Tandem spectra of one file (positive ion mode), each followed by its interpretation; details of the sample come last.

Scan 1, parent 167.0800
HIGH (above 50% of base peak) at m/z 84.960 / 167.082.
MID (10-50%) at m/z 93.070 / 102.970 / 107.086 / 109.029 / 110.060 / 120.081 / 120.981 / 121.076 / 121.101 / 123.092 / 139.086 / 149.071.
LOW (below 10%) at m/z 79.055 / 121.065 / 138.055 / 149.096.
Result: Likely formula C8H10N2O2 ([M+H]+, ion C8H11N2O2+). It comes off at 80 s.

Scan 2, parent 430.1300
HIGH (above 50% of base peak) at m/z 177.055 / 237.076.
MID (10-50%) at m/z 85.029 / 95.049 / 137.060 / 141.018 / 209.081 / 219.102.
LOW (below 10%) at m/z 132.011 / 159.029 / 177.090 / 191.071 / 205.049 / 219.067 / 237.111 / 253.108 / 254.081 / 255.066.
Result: Small ions: 85.029 C4H5O2+. It comes off at 139 s.

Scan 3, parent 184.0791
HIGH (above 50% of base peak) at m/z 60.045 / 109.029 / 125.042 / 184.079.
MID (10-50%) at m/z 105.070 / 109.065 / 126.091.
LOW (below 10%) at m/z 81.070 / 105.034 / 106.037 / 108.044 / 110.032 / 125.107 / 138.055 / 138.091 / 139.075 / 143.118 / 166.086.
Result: Best ion formula, uncertain: C9H14NOS+. It comes off at 96 s.
Fragment ions: m/z 60.045 C2H6NO+ | m/z 81.070 C6H9+ | m/z 105.034 C7H5O+ loss of C2H9NS | m/z 105.070 C8H9+ loss of CH5NOS | m/z 108.044 C6H6NO+ loss of C3H8S | m/z 109.065 C7H9O+ loss of C2H5NS | m/z 125.042 C7H9S+ loss of C2H5NO | m/z 126.091 C7H12NO+ loss of C2H2S | m/z 138.091 C8H12NO+ loss of CH2S | m/z 184.079 C9H14NOS+ (precursor)

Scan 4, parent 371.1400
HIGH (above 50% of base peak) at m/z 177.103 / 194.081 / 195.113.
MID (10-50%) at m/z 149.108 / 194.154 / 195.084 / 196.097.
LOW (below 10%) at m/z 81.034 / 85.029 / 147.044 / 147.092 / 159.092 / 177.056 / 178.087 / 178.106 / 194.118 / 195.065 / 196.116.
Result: Small ions: 149.108 C9H13N2+, 147.092 C9H11N2+, 85.029 C4H5O2+, 81.034 C5H5O+. It comes off at 102 s.

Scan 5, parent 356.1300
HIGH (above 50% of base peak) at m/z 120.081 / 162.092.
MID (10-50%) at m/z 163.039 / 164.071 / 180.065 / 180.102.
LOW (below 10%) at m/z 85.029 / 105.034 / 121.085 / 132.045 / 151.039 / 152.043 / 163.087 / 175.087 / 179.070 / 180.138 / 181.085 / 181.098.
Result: Small ions: 120.081 C8H10N+. Often a marker: 120.081 (phenylalanine immonium); isomers are possible. Formula candidates: C11H22N3O10+, score 0.10. It comes off at 93 s.

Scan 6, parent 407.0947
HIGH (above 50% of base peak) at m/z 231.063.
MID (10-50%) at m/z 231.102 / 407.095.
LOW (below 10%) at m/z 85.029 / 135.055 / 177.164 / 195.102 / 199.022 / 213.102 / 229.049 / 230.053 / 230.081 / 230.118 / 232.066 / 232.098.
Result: Likely formula C17H20O10 ([M+Na]+, ion C17H20NaO10+). This ion alone may not settle the call. It comes off at 140 s.
Fragment ions: m/z 199.022 C6H8NaO6+ | m/z 231.063 C11H12NaO4+ | m/z 231.102 C14H15O3+ | m/z 407.095 C17H20NaO10+ (precursor)

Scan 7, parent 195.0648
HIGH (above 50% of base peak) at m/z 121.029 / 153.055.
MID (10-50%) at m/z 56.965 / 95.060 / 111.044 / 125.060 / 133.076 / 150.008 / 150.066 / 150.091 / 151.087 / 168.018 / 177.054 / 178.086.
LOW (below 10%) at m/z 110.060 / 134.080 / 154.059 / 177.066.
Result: Best ion formula, uncertain: C10H11O4+. It comes off at 72 s.
Fragment ions: m/z 111.044 C6H7O2+ loss of C4H4O2 | m/z 121.029 C7H5O2+ loss of C3H6O2 | m/z 125.060 C7H9O2+ loss of C3H2O2 | m/z 153.055 C8H9O3+ loss of C2H2O | m/z 177.054 C10H9O3+ loss of H2O

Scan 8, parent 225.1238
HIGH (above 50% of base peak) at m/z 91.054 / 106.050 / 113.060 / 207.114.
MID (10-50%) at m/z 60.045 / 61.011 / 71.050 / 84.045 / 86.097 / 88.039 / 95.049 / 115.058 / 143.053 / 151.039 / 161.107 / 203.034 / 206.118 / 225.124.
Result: Composition C11H17N2O3+; not identified further. A better scan would help confirm this. It comes off at 99 s.
Fragment ions: m/z 60.045 C2H6NO+ | m/z 71.050 C4H7O+ | m/z 84.045 C4H6NO+ | m/z 86.097 C5H12N+ | m/z 88.039 C3H6NO2+ | m/z 91.054 C7H7+ | m/z 95.049 C6H7O+ | m/z 106.050 C3H8NO3+ | m/z 113.060 C6H9O2+ | m/z 151.039 C8H7O3+ loss of C3H10N2 | m/z 161.107 C10H13N2+ loss of CH2O2 + H2O | m/z 207.114 C11H15N2O2+ loss of H2O | m/z 225.124 C11H17N2O3+ (precursor)

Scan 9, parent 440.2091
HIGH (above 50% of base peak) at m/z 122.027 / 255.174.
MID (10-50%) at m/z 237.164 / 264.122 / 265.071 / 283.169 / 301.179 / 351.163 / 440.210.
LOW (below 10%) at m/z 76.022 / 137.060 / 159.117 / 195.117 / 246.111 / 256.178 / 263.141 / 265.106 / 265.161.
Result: Best ion formula, uncertain: C22H34NO6S+. It comes off at 123 s.
Fragment ions: m/z 76.022 C2H6NS+ | m/z 122.027 C3H8NO2S+ | m/z 137.060 C8H9O2+ | m/z 159.117 C12H15+ | m/z 195.117 C15H15+ | m/z 237.164 C18H21+ | m/z 246.111 C14H16NO3+ | m/z 255.174 C18H23O+ | m/z 265.071 C13H13O6+ | m/z 265.106 C14H17O5+ | m/z 265.161 C19H21O+ | m/z 283.169 C19H23O2+ | m/z 301.179 C19H25O3+ | m/z 351.163 C19H27O4S+ loss of C3H7NO2 | m/z 440.210 C22H34NO6S+ (precursor)

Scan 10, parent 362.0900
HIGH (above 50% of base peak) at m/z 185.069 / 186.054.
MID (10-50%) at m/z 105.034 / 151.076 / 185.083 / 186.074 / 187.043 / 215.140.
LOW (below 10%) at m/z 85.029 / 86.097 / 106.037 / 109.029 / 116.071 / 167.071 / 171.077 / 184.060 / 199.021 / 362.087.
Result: Small ions: 116.071 C5H10NO2+, 109.029 C6H5O2+, 86.097 C5H12N+. It comes off at 88 s.

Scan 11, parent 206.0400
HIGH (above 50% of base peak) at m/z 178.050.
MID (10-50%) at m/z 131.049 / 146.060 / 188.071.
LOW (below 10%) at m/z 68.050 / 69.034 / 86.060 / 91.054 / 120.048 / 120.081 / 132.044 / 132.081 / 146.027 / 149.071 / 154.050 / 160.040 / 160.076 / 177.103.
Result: Reads as calcium adduct ion (CaC5H14N2O2S+). It comes off at 88 s.

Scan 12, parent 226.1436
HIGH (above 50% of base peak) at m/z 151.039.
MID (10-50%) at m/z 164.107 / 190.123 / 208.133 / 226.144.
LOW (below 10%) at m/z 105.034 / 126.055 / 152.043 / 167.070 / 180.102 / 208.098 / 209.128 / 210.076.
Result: Likely formula C12H19NO3 ([M+H]+, ion C12H20NO3+). Much of the strong signal is not assigned to this ion. It comes off at 86 s.

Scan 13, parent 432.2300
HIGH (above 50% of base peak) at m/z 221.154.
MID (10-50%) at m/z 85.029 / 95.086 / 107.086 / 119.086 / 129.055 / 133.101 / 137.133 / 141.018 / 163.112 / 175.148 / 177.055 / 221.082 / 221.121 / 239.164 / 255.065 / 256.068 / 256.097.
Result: Small ions: 137.133 C10H17+, 133.101 C10H13+, 119.086 C9H11+, 107.086 C8H11+, 95.086 C7H11+, 85.029 C4H5O2+. Formula candidates: C24H35NO4P+, score 0.21. It comes off at 131 s.

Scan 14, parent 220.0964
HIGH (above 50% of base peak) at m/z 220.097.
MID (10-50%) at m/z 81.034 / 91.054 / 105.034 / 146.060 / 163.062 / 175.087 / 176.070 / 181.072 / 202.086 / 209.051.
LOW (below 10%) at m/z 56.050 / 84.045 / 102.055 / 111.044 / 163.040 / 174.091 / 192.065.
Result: Best ion formula, uncertain: C12H14NO3+. It comes off at 66 s.
Fragment ions: m/z 56.050 C3H6N+ | m/z 81.034 C5H5O+ | m/z 84.045 C4H6NO+ | m/z 91.054 C7H7+ | m/z 102.055 C4H8NO2+ | m/z 105.034 C7H5O+ | m/z 111.044 C6H7O2+ | m/z 146.060 C9H8NO+ loss of C3H6O2 | m/z 163.040 C9H7O3+ loss of C3H7N | m/z 174.091 C11H12NO+ loss of CH2O2 | m/z 176.070 C10H10NO2+ loss of C2H4O | m/z 192.065 C10H10NO3+ loss of C2H4 | m/z 202.086 C12H12NO2+ loss of H2O | m/z 220.097 C12H14NO3+ (precursor)

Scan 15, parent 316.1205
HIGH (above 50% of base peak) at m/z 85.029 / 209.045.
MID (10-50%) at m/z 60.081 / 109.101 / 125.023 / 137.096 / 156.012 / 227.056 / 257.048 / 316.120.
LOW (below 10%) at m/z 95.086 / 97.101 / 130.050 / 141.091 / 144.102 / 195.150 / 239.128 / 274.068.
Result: Likely formula C14H22NO5S ([M]+, ion C14H22NO5S+). It comes off at 123 s.
Fragment ions: m/z 60.081 C3H10N+ | m/z 85.029 C4H5O2+ | m/z 95.086 C7H11+ | m/z 97.101 C7H13+ | m/z 109.101 C8H13+ | m/z 125.023 C6H5O3+ | m/z 130.050 C5H8NO3+ | m/z 137.096 C9H13O+ | m/z 141.091 C8H13O2+ | m/z 144.102 C7H14NO2+ | m/z 156.012 C6H6NO2S+ | m/z 209.045 C10H9O5+ | m/z 239.128 C13H19O4+ loss of CH3NOS | m/z 257.048 C11H13O5S+ loss of C3H9N | m/z 316.120 C14H22NO5S+ (precursor)
Chance of each structure for C14H22NO5S [M]+: CSCc1ccc(C(=O)OC(CC(=O)O)C[N+](C)(C)C)o1 (in silico), p=0.19 | none of these, p=0.81

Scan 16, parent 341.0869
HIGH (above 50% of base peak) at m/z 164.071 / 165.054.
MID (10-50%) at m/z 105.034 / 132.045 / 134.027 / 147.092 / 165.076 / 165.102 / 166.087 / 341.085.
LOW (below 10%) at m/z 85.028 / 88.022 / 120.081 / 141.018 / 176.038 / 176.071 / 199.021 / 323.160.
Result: Neutral losses: C6H8O6 to 165.054. Small ions: 147.092 C9H11N2+, 85.028 C4H5O2+. It comes off at 81 s.

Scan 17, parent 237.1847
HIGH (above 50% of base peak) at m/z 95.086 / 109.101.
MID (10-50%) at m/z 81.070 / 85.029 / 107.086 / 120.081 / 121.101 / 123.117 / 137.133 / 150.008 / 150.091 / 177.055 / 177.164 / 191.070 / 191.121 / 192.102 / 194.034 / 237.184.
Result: Neutral losses: C2H4O2 to 177.164. Formula candidates: C15H25O2+, score 0.80. Assuming C15H25O2+: main product ions: 177.164 C13H21+, 137.133 C10H17+, 123.117 C9H15+, 121.101 C9H13+, 109.101 C8H13+, 107.086 C8H11+, 95.086 C7H11+, 85.029 C4H5O2+, 81.070 C6H9+. It comes off at 143 s.

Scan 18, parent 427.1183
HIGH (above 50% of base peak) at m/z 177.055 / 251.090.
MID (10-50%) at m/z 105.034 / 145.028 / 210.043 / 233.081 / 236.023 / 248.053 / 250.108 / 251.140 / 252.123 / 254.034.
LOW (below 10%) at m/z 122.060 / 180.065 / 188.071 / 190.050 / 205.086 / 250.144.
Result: Small ions: 122.060 C7H8NO+. Formula candidates: C18H23N2O8S+, score 0.17. It comes off at 81 s.

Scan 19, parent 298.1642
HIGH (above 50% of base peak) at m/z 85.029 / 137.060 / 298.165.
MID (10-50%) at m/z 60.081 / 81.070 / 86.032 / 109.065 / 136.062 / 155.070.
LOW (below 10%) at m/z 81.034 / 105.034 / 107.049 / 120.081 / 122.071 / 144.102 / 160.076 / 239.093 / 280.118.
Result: Likely formula C15H23NO5 ([M+H]+, ion C15H24NO5+). It comes off at 78 s.
Fragment ions: m/z 60.081 C3H10N+ | m/z 81.034 C5H5O+ | m/z 81.070 C6H9+ | m/z 85.029 C4H5O2+ | m/z 105.034 C7H5O+ | m/z 107.049 C7H7O+ | m/z 109.065 C7H9O+ | m/z 120.081 C8H10N+ | m/z 137.060 C8H9O2+ | m/z 144.102 C7H14NO2+ | m/z 155.070 C8H11O3+ | m/z 160.076 C10H10NO+ | m/z 298.165 C15H24NO5+ (precursor)

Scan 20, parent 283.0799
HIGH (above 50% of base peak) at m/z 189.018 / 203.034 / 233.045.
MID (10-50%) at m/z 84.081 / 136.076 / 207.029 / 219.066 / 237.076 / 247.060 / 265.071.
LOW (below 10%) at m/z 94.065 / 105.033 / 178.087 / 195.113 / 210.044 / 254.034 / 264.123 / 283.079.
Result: Small ions: 136.076 C8H10NO+, 94.065 C6H8N+. It comes off at 90 s.

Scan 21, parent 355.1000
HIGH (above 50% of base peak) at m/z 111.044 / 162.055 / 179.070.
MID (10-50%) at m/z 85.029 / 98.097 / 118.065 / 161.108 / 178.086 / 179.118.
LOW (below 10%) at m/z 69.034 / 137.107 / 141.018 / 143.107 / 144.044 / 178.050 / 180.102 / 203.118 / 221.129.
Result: Small ions: 161.108 C10H13N2+, 137.107 C8H13N2+, 118.065 C8H8N+, 98.097 C6H12N+, 85.029 C4H5O2+, 69.034 C4H5O+. Formula candidates: C12H15N6O7+, score 0.41. It comes off at 130 s.

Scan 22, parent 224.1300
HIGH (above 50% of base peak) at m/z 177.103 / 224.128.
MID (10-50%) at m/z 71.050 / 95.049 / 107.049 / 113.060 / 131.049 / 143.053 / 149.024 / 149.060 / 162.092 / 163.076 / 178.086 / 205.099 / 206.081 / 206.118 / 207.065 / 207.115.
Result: Small ions: 71.050 C4H7O+. It comes off at 108 s.

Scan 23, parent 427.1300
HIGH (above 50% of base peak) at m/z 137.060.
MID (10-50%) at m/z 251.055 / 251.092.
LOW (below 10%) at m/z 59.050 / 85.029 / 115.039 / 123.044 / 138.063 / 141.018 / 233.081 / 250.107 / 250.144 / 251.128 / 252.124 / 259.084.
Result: Formula candidates: C15H28N2O8PS+, score 0.24. It comes off at 129 s.

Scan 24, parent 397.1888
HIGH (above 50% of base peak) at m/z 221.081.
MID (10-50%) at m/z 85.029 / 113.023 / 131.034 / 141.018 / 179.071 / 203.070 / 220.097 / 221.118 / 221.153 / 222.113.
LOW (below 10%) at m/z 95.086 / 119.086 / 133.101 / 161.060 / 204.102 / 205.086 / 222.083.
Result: Likely formula C20H28O8 ([M+H]+, ion C20H29O8+). It comes off at 132 s.
Fragment ions: m/z 85.029 C4H5O2+ | m/z 95.086 C7H11+ | m/z 113.023 C5H5O3+ | m/z 119.086 C9H11+ | m/z 131.034 C5H7O4+ | m/z 133.101 C10H13+ | m/z 141.018 C6H5O4+ | m/z 161.060 C10H9O2+ | m/z 179.071 C10H11O3+ | m/z 203.070 C12H11O3+ | m/z 205.086 C12H13O3+ | m/z 221.081 C12H13O4+ | m/z 221.118 C13H17O3+ | m/z 221.153 C14H21O2+

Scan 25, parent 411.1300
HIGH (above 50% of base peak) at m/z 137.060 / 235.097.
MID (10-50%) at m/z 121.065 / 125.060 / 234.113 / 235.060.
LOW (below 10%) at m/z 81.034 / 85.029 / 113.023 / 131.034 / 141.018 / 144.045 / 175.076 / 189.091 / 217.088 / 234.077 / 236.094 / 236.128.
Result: Best ion formula, uncertain: C19H23O10+. A better scan would help confirm this. It comes off at 143 s.
Fragment ions: m/z 81.034 C5H5O+ | m/z 85.029 C4H5O2+ | m/z 113.023 C5H5O3+ | m/z 121.065 C8H9O+ | m/z 125.060 C7H9O2+ | m/z 131.034 C5H7O4+ | m/z 137.060 C8H9O2+ | m/z 141.018 C6H5O4+ | m/z 175.076 C11H11O2+ | m/z 189.091 C12H13O2+ | m/z 235.060 C12H11O5+ | m/z 235.097 C13H15O4+

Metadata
Organism or sample type: Homo sapiens
MS platform: Q Exactive
Preparation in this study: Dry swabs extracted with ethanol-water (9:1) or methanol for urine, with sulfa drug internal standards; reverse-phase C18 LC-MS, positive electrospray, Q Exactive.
This injection: material: urine; clinical group: healthy; method: C18 positive ESI, Q Exactive; extract: methanol
Project: Amerindians UrbanizationGradient
